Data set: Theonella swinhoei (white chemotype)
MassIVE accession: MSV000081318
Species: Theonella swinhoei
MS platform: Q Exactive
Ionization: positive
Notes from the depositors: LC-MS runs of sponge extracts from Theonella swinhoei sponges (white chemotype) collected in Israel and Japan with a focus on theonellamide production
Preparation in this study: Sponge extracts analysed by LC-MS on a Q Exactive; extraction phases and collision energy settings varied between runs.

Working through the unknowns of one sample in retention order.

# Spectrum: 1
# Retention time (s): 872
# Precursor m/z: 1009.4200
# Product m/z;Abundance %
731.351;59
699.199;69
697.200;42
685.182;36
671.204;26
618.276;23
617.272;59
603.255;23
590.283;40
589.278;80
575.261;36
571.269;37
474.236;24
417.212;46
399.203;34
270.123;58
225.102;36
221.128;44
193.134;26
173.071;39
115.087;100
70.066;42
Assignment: Low-mass fragments fit 115.087 C5H11N2O+, 70.066 C4H8N+. Commonly read as 70.066 (proline immonium), though other structures fit.

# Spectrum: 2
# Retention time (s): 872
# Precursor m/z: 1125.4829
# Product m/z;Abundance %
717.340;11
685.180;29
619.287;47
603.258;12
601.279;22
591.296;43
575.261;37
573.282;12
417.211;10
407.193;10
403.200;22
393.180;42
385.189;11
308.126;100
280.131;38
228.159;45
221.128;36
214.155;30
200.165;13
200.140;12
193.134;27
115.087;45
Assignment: Low-mass fragments fit 115.087 C5H11N2O+.

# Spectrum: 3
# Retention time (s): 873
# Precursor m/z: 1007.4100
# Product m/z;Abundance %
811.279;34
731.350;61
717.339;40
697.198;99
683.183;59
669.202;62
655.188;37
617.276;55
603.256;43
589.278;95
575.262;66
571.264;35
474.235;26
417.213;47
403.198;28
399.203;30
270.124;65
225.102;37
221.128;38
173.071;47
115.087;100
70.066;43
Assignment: Low-mass fragments fit 115.087 C5H11N2O+, 70.066 C4H8N+. Commonly read as 70.066 (proline immonium), though other structures fit.
